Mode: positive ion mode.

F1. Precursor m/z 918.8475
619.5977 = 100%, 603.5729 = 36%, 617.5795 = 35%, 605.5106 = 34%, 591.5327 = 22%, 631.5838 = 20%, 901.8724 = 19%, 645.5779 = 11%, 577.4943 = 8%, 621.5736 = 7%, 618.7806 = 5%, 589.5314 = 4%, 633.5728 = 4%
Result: The ion is C58H112NO6+. Observed at 1735 s.

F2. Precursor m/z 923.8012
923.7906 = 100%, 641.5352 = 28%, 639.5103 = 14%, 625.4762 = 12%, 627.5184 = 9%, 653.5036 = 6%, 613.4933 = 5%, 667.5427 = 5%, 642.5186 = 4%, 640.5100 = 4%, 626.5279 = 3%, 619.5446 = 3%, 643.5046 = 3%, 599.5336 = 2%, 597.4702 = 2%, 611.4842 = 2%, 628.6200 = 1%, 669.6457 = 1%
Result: Best ion formula, uncertain: C60H107O6+. A better scan would help confirm this. Observed at 1736 s.

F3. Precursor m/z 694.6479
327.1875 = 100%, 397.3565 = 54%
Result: Best ion formula, uncertain: C47H84NO2+. A better scan would help confirm this. Some main peaks are unassigned, so the spectrum may be mixed. Observed at 1735 s.

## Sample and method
Organism: Homo sapiens
Instrument: LTQ Velos ETD
Study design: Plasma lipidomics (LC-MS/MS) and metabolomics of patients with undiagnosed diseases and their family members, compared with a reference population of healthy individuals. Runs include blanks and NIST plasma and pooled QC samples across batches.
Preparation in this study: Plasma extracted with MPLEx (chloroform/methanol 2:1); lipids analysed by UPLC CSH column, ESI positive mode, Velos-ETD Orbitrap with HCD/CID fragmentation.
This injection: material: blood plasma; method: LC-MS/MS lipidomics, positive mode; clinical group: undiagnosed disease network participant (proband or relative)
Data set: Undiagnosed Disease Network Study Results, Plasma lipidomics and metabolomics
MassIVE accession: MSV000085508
